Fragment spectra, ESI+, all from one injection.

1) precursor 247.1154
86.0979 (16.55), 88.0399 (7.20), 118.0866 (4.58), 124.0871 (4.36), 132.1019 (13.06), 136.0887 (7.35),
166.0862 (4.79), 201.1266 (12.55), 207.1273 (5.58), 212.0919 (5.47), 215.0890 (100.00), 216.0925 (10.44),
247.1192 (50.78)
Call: Precursor loses CH4O to 215.0890. By mass alone: 88.0399 C3H6NO2+. Formula: undetermined. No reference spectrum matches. tR 0.7 min.

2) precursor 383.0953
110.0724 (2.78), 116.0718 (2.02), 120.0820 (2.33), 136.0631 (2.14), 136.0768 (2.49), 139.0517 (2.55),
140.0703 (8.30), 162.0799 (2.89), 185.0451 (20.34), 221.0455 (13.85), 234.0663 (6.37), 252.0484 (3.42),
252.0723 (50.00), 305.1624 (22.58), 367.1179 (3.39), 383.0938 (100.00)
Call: Tentative composition C15H20NaO10+. tR 0.7 min.

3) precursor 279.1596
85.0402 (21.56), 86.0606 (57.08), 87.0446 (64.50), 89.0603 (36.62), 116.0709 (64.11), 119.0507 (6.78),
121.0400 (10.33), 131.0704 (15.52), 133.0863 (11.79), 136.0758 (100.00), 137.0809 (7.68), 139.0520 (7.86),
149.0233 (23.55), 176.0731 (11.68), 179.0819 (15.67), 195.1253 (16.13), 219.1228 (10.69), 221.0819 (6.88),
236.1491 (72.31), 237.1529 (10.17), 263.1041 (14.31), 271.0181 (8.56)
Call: Ion C16H23O4+, likely [M+H]+ of C16H22O4; structure open. Some main peaks are unassigned, so the spectrum may be mixed. tR 0.7 min.

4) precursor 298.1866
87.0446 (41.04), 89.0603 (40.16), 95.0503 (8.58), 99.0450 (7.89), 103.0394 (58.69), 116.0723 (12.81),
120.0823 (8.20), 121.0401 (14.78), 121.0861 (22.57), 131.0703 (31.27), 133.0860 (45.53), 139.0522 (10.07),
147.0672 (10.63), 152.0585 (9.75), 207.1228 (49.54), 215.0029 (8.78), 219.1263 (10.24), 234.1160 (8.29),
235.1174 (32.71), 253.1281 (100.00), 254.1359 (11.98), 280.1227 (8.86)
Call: Precursor loses C3H9NO2 to 207.1228. Ion C12H28NO7+, likely [M+NH4]+ of C12H24O7; structure open. This scan alone may not settle the call. tR 0.7 min.
Structure candidates for C12H24O7 [M+NH4]+, most likely first: 0.39 CCOC(=O)COCCOCCOCCOCCO; 0.61 none of these

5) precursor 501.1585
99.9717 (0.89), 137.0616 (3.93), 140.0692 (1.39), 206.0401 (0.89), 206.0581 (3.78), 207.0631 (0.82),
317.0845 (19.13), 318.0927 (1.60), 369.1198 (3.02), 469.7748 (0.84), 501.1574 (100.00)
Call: Tentatively COc1cc(OC)c(OC2OC(COC3OCC(O)(CO)C3O)C(O)C(O)C2O)c(OC)c1 or a related isomer (C20H30O13, [M+Na]+). Class: Organooxygen compounds. tR 0.7 min.

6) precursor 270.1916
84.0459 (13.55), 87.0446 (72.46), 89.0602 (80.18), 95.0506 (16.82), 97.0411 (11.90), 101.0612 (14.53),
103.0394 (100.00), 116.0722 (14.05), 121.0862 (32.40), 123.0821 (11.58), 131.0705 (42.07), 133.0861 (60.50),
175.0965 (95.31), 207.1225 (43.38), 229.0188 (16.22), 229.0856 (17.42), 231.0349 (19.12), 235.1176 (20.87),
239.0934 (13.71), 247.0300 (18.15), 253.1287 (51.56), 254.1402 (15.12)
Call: Ion C11H28NO6+, likely [M+NH4]+ of C11H24O6; structure open. tR 0.7 min.

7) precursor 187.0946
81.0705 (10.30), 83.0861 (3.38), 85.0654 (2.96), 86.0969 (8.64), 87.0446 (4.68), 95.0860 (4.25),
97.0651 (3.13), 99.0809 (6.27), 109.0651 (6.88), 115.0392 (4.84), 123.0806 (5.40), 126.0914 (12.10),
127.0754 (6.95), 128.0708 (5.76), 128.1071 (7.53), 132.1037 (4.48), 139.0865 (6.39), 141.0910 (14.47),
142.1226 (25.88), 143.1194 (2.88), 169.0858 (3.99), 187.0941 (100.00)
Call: By mass alone: 141.0910 C8H13O2+, 128.0708 C6H10NO2+, 127.0754 C7H11O2+, 115.0392 C5H7O3+. Formula: undetermined. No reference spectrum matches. tR 0.8 min.

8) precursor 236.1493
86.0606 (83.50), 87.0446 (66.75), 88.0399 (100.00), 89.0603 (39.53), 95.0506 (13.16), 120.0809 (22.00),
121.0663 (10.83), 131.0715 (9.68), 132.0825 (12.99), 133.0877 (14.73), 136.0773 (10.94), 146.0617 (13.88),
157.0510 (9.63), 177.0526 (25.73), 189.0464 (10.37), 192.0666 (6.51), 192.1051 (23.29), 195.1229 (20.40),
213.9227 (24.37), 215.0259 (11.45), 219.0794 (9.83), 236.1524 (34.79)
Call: Ion C10H22NO5+, likely [M+H]+ of C10H21NO5; structure open. tR 0.8 min.

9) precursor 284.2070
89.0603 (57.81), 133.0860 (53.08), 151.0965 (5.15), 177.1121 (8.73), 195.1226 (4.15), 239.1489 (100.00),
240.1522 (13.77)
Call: Precursor loses C2H7N to 239.1489. [M+NH4]+ of C12H26O6; best candidate, uncertain: 3,6,9,12,15-Pentaoxaheptadecan-1-ol, CCOCCOCCOCCOCCOCCO. Class: Organooxygen compounds. tR 0.8 min.
Structure candidates for C12H26O6 [M+NH4]+, most likely first: 0.55 3,6,9,12,15-Pentaoxaheptadecan-1-ol, CCOCCOCCOCCOCCOCCO; 0.45 none of these

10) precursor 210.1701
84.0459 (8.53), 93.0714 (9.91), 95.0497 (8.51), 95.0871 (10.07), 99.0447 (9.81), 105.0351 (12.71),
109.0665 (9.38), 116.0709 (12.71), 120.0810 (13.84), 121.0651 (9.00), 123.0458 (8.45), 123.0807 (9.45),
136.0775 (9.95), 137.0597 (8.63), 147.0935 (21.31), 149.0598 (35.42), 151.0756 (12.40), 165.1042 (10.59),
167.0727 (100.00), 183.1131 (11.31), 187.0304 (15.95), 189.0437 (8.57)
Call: Formula: undetermined. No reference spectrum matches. tR 0.8 min.

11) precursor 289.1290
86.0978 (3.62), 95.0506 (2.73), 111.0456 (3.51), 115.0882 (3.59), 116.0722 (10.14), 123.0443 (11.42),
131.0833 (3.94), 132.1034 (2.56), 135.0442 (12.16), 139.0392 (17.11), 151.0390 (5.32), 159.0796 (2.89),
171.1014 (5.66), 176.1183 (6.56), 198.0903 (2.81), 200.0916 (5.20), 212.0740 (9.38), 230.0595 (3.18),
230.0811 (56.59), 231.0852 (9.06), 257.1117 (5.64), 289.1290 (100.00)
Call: Ion C14H17N4O3+, likely [M+H]+ of C14H16N4O3; structure open. tR 0.8 min.

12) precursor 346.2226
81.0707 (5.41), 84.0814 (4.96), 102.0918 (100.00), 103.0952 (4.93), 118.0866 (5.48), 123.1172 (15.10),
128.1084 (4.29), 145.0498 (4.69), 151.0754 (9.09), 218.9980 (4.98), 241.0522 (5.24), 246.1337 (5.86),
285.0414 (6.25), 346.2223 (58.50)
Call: Tentative composition C17H32NO6+. tR 0.8 min.

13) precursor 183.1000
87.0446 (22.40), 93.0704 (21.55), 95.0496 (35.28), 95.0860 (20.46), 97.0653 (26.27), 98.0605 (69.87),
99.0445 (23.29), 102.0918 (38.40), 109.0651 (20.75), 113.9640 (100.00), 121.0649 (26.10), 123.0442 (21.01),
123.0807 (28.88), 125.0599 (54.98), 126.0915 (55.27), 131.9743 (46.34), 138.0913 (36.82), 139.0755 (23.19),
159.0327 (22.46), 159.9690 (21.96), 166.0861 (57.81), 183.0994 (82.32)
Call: The ion is C6H11N6O+. Possibly formed in the source. Some main peaks are unassigned, so the spectrum may be mixed. tR 0.8 min.

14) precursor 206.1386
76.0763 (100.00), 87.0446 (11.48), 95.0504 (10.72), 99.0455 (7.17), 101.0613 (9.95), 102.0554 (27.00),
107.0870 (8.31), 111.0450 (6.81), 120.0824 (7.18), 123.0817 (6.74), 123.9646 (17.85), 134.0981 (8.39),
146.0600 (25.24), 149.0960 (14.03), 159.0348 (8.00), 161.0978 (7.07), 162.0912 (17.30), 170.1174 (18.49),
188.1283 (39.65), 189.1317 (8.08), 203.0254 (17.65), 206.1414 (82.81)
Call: Precursor loses H2O to 188.1283, 2 H2O to 170.1174. By mass alone: 102.0554 C4H8NO2+, 87.0446 C4H7O2+, 76.0763 C3H10NO+. Formula candidates: C9H20NO4+ 0.89. If right, neutral C9H19NO4, [M+H]+. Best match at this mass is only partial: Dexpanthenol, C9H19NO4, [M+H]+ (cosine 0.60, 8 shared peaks). tR 0.8 min.

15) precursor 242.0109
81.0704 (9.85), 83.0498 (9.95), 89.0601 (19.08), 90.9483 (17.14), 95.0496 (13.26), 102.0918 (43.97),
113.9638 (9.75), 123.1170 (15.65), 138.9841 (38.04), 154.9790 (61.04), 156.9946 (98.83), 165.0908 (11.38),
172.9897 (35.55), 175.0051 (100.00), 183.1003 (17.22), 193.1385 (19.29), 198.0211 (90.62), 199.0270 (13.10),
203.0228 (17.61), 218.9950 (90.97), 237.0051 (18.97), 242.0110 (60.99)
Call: Likely iron adduct ion: FeC8H12NO4+. tR 0.8 min.

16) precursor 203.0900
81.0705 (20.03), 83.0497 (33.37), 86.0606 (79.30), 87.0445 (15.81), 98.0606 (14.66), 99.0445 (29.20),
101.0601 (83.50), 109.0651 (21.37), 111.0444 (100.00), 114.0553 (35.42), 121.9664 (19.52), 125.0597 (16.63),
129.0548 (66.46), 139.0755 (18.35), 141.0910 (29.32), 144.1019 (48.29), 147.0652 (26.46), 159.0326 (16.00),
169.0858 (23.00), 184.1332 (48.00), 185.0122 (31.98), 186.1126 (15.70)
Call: Precursor loses CH2O2 + H2O to 139.0755. By mass alone: 141.0910 C8H13O2+, 129.0548 C6H9O3+, 111.0444 C6H7O2+, 109.0651 C7H9O+, 101.0601 C5H9O2+, 99.0445 C5H7O2+, 86.0606 C4H8NO+, 83.0497 C5H7O+. Formula: undetermined. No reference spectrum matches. tR 0.8 min.

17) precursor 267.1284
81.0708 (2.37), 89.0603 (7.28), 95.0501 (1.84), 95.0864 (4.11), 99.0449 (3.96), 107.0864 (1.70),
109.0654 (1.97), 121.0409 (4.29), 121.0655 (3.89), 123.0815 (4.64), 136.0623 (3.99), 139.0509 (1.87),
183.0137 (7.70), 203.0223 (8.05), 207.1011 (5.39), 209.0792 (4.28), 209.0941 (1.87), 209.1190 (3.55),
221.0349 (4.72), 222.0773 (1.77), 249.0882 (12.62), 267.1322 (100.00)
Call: By mass alone: 121.0655 C8H9O+, 109.0654 C7H9O+, 107.0864 C8H11+, 89.0603 C4H9O2+. Formula: undetermined. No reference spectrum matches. tR 0.9 min.

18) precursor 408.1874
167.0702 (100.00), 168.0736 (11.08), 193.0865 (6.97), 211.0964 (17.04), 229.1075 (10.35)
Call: Tentatively COc1cc(CC(O)CO)cc(OC)c1OC1OC(CO)C(O)C(O)C1O or a related isomer (C17H26O10, [M+NH4]+). tR 0.9 min.
Structure candidates for C17H26O10 [M+NH4]+, most likely first: 0.53 COc1cc(CC(O)CO)cc(OC)c1OC1OC(CO)C(O)C(O)C1O; 0.10 Todatriol glucoside, COc1cc(CC(O)COC2OC(CO)C(O)C(O)C2O)cc(O)c1OC; 0.06 COc1cc(CC(O)COC2OC(CO)C(O)C(O)C2O)cc(OC)c1O; 0.31 none of these

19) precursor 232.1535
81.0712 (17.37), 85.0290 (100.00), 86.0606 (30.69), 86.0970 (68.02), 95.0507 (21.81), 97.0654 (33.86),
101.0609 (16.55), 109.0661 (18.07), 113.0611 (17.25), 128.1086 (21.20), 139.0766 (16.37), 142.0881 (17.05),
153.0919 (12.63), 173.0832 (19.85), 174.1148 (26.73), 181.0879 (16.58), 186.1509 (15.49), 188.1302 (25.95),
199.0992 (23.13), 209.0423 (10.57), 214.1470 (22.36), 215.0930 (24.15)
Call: Precursor loses C6H10O4 to 86.0970. Tentative composition C11H22NO4+. tR 0.9 min.

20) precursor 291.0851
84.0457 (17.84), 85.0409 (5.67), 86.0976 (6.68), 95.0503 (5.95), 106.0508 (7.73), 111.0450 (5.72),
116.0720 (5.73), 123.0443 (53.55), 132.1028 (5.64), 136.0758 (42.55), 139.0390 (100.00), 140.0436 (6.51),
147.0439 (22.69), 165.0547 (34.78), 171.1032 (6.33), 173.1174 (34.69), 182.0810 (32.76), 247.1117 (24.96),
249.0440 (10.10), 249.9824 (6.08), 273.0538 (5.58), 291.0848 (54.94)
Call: [M+H]+ of C15H14O6; best candidate, uncertain: epicatechin, Oc1cc(O)c2c(c1)OC(c1ccc(O)c(O)c1)C(O)C2. This scan alone may not settle the call. tR 0.9 min.
Structure candidates for C15H14O6 [M+H]+, most likely first: 0.56 epicatechin, Oc1cc(O)c2c(c1)OC(c1ccc(O)c(O)c1)C(O)C2; 0.03 Oc1cc(O)c(CC2OC2c2ccc(O)c(O)c2)c(O)c1; 0.03 2-(2,3-dihydroxyphenyl)-3,4-dihydro-2H-chromene-3,5,7-triol, Oc1cc(O)c2c(c1)OC(c1cccc(O)c1O)C(O)C2; 0.38 none of these

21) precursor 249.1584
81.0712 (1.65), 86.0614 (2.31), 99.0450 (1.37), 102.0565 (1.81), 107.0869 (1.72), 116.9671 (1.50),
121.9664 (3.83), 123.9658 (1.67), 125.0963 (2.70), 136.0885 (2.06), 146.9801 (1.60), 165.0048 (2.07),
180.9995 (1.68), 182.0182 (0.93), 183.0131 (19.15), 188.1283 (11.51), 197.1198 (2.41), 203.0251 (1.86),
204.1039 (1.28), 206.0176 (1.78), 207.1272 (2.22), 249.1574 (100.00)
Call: Tentative composition C12H22N2NaO2+. This scan alone may not settle the call. tR 0.9 min.

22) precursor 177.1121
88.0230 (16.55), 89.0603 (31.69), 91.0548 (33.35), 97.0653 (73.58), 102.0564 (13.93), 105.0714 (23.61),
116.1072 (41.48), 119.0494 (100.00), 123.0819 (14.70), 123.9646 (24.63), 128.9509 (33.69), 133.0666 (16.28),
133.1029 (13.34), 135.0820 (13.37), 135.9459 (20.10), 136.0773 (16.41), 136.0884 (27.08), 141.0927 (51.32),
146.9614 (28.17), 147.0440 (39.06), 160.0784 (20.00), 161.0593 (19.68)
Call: Precursor loses 3 H2O to 123.0819. Ion C8H17O4+, likely [M+H]+ of C8H16O4; structure open. Some main peaks are unassigned, so the spectrum may be mixed. tR 0.9 min.

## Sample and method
Listed for the study as a whole: Homo sapiens, environmental samples
Mass spectrometer: Orbitrap (Q-Exactive)
Study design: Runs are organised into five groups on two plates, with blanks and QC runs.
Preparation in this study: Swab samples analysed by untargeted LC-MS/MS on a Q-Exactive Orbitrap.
Material: swab
